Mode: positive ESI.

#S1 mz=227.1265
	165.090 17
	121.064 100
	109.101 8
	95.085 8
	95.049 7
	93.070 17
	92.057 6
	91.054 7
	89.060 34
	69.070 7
Likely formula C12H18O4 ([M+H]+, ion C12H19O4+). Observed at 2.0 min.
Fragment ions: 69.070 C5H9+ loss of C7H10O4; 89.060 C4H9O2+ loss of C8H10O2; 91.054 C7H7+ loss of C5H12O4; 93.070 C7H9+ loss of C5H10O4; 95.049 C6H7O+ loss of C6H12O3; 95.085 C7H11+ loss of C5H8O4; 109.101 C8H13+ loss of C4H6O4; 121.064 C8H9O+ loss of C4H10O3; 165.090 C10H13O2+ loss of C2H6O2
Ranked candidates for C12H18O4 [M+H]+: 2-[2-(2-phenoxyethoxy)ethoxy]ethanol, OCCOCCOCCOc1ccccc1 0.43; other 0.57

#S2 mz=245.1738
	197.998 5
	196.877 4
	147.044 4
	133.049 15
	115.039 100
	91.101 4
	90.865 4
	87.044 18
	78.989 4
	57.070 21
Likely formula C13H24O4 ([M+H]+, ion C13H25O4+). Likely class: Fatty Acyls. Observed at 2.9 min.
Fragment ions: 57.070 C4H9+ loss of C9H16O4; 87.044 C4H7O2+ loss of C9H18O2; 115.039 C5H7O3+ loss of C8H18O; 133.049 C5H9O4+ loss of C8H16

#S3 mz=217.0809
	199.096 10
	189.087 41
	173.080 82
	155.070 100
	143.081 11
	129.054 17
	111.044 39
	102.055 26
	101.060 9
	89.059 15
Likely formula C8H12N2O5 ([M+H]+, ion C8H13N2O5+). Observed at 5.5 min.

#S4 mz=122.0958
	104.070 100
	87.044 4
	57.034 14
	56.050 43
Composition C8H12N+; not identified further. Observed at 6.1 min.

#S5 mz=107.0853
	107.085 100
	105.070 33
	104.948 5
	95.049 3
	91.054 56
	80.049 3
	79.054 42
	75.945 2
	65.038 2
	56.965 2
Ion formula probably C8H11+. This spectrum alone may not be enough to confirm it. Observed at 6.2 min.
Fragment ions: 79.054 C6H7+ loss of C2H4; 91.054 C7H7+ loss of CH4; 107.085 precursor

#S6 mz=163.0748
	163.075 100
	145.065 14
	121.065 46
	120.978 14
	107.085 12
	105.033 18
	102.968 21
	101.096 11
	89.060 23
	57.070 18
Composition C10H11O2+; not identified further. Observed at 8.6 min.

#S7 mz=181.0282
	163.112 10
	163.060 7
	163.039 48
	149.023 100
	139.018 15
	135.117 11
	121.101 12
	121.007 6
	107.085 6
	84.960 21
Mass differences fit C2H2O to 139.018. Formula: undetermined. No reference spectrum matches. Observed at 9.0 min.

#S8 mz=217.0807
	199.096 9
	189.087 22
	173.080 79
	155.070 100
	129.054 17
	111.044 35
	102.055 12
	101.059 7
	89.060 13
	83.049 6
Likely formula C8H12N2O5 ([M+H]+, ion C8H13N2O5+). Observed at 10.1 min.

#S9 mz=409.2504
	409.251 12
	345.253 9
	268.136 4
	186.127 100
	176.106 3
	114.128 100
Candidate ion formulas, none certain: C22H37N2O3S+ (score 0.59, explains 95%). The first would be C22H36N2O3S as [M+H]+. Under C22H37N2O3S+: peaks explained: 345.253 C21H33N2O2+, 186.127 C13H16N+, 114.128 C7H16N+. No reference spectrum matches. Observed at 10.6 min.

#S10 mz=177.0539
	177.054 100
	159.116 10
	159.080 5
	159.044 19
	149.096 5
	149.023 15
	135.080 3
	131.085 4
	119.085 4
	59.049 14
Ion formula probably C10H9O3+. This ion alone may not settle the call. Observed at 11.5 min.

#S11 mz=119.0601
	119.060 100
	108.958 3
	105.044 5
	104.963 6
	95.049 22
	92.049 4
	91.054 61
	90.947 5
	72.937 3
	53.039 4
Likely formula C7H6N2 ([M+H]+, ion C7H7N2+). Observed at 11.8 min.

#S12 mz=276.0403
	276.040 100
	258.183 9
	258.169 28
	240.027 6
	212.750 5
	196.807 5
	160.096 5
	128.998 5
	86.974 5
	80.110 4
Composition C10H11N3NaO3S+; not identified further. This ion alone may not settle the call. Observed at 12.1 min.

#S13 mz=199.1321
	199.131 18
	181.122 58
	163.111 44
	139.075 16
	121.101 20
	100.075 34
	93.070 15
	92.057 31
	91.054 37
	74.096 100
Likely formula C11H18O3 ([M+H]+, ion C11H19O3+). Observed at 12.6 min.
Fragment ions: 91.054 C7H7+ loss of C4H12O3; 93.070 C7H9+ loss of C4H10O3; 121.101 C9H13+ loss of C2H6O3; 139.075 C8H11O2+ loss of C3H8O; 163.111 C11H15O+ loss of 2 H2O; 181.122 C11H17O2+ loss of H2O; 199.131 precursor

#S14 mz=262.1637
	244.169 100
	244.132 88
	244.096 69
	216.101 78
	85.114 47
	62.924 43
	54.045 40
Ion formula probably C12H24NO5+. This spectrum alone may not be enough to confirm it. Observed at 12.7 min.

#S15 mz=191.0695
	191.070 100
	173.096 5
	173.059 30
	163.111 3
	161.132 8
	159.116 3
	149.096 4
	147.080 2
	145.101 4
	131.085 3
Ion formula probably C11H11O3+. Observed at 12.9 min.
Fragment ions: 147.080 C10H11O+ loss of CO2; 173.059 C11H9O2+ loss of H2O; 191.070 precursor

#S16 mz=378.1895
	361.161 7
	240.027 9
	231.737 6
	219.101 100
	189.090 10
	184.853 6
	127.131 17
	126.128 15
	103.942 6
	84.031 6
Composition C20H28NO6+; not identified further. Observed at 13.0 min.
Fragment ions: 126.128 C8H16N+; 189.090 C12H13O2+ loss of C8H15NO4; 219.101 C13H15O3+ loss of C7H13NO3
Ranked candidates for C20H24O6 [M+NH4]+: Isolariciresinol, COc1cc(C2c3cc(O)c(OC)cc3CC(CO)C2CO)ccc1O 0.30; other 0.70

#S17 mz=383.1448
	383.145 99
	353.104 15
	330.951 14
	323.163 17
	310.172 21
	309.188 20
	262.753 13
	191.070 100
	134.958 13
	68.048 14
Ion formula probably C20H24NaO6+. Observed at 13.1 min.

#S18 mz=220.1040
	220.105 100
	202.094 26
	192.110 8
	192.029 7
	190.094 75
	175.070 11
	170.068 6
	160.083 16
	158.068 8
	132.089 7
Composition C13H15O3+; not identified further. What was isolated is the M+1 isotope of that ion. Observed at 13.1 min.

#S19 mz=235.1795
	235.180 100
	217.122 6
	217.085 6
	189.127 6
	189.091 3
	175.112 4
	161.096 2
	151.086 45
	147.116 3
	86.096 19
Ion formula probably C14H23N2O+. Observed at 13.3 min.
Fragment ions: 86.096 C5H12N+ loss of C9H11NO; 147.116 C11H15+ loss of C3H8N2O; 151.086 C8H11N2O+ loss of C6H12; 161.096 C11H13O+ loss of C3H10N2; 175.112 C12H15O+ loss of C2H8N2; 189.127 C13H17O+ loss of CH6N2; 235.180 precursor

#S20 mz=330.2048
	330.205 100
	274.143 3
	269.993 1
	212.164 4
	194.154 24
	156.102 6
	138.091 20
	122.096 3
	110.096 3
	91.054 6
Likely formula C20H28NO3 ([M]+, ion C20H28NO3+). Observed at 13.5 min.
Fragment ions: 91.054 C7H7+; 110.096 C7H12N+; 122.096 C8H12N+; 138.091 C8H12NO+ loss of C12H16O2; 156.102 C8H14NO2+ loss of C12H14O; 194.154 C12H20NO+ loss of C8H8O2; 212.164 C12H22NO2+ loss of C8H6O; 274.143 C16H20NO3+ loss of C4H8; 330.205 precursor
Ranked candidates for C20H28NO3 [M]+: CCCC[N+]1(C)C2CC(OC(=O)Cc3ccccc3)CC1C1OC12 0.10; CC(C)C[N+]1(C)C2CC(OC(=O)Cc3ccccc3)CC1C1OC12 (in silico) 0.06; other 0.84

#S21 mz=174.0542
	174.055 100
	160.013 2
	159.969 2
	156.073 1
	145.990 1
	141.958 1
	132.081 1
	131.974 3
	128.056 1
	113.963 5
Ion formula probably C10H8NO2+. A better scan would help confirm this. Observed at 13.9 min.

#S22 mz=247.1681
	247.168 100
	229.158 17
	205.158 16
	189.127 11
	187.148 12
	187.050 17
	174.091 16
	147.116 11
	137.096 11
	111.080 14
Composition C16H23O2+; not identified further. Observed at 14.5 min.
Fragment ions: 111.080 C7H11O+ loss of C9H12O; 137.096 C9H13O+ loss of C7H10O; 147.116 C11H15+ loss of C5H8O2; 187.148 C14H19+ loss of C2H4O2; 189.127 C13H17O+ loss of C3H6O; 205.158 C14H21O+ loss of C2H2O; 229.158 C16H21O+ loss of H2O; 247.168 precursor

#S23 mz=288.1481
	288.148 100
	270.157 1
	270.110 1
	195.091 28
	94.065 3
Tentatively Triphenylguanidine, c1ccc(N=C(Nc2ccccc2)Nc2ccccc2)cc1 (C19H17N3, [M+H]+). Likely class: Benzene and substituted derivatives. Observed at 14.5 min.
Fragment ions: 94.065 C6H8N+ loss of C13H10N2; 195.091 C13H11N2+ loss of C6H7N; 288.148 precursor
Ranked candidates for C19H17N3 [M+H]+: Triphenylguanidine, c1ccc(N=C(Nc2ccccc2)Nc2ccccc2)cc1 0.64; other 0.36

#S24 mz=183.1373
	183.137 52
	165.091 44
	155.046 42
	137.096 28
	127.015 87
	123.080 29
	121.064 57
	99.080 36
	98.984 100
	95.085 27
Likely formula C11H18O2 ([M+H]+, ion C11H19O2+). Observed at 15.2 min.
Fragment ions: 95.085 C7H11+ loss of C4H8O2; 99.080 C6H11O+ loss of C5H8O; 121.064 C8H9O+ loss of C3H10O; 123.080 C8H11O+ loss of C3H8O; 137.096 C9H13O+ loss of C2H6O; 183.137 precursor

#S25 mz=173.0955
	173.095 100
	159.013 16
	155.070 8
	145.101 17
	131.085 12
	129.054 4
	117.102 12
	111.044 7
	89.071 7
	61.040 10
Ion formula probably C12H13O+. Observed at 15.4 min.

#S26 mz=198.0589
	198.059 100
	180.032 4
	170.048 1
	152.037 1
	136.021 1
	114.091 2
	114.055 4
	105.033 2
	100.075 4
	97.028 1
[M+H]+ of C6H12FNO3S; a weak lead is 2-morpholin-4-ylethanesulfonyl fluoride, O=S(=O)(F)CCN1CCOCC1 or something close to it. Observed at 15.8 min.
Fragment ions: 97.028 C5H5O2+ loss of CH8FNOS; 100.075 C5H10NO+ loss of CH3FO2S; 114.055 C5H8NO2+ loss of CH5FOS; 114.091 C6H12NO+ loss of HFO2S; 136.021 C4H7FNOS+ loss of C2H6O2; 152.037 C4H10NO3S+ loss of C2H3F; 198.059 precursor
Ranked candidates for C6H12FNO3S [M+H]+: 2-morpholin-4-ylethanesulfonyl fluoride, O=S(=O)(F)CCN1CCOCC1 0.40; other 0.60

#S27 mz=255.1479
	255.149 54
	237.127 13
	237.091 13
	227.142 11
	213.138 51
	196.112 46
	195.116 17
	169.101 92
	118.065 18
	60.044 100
Mass differences fit C2H2O to 213.138. Low-mass fragments fit 169.101 C13H13+, 118.065 C8H8N+, 60.044 C2H6NO+. Candidate ion formulas, none certain: C16H19N2O+ (score 0.35, explains 78%). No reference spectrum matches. Observed at 15.8 min.

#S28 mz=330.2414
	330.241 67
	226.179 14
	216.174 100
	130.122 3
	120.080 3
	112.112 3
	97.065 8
Ion formula probably C21H32NO2+. Observed at 16.0 min.
Fragment ions: 97.065 C6H9O+; 216.174 C15H22N+ loss of C6H10O2; 226.179 C13H24NO2+ loss of C8H8; 330.241 precursor

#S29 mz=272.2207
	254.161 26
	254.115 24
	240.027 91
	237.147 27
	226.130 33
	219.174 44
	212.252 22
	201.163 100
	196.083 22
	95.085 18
Composition C15H30NO3+; not identified further. Observed at 16.4 min.

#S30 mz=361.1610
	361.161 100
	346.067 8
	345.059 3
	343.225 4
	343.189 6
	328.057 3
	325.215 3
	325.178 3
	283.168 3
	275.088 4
Ion formula probably C18H26NaO6+. This ion alone may not settle the call. Observed at 16.5 min.

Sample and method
Mass spectrometer: Q Exactive HF
Preparation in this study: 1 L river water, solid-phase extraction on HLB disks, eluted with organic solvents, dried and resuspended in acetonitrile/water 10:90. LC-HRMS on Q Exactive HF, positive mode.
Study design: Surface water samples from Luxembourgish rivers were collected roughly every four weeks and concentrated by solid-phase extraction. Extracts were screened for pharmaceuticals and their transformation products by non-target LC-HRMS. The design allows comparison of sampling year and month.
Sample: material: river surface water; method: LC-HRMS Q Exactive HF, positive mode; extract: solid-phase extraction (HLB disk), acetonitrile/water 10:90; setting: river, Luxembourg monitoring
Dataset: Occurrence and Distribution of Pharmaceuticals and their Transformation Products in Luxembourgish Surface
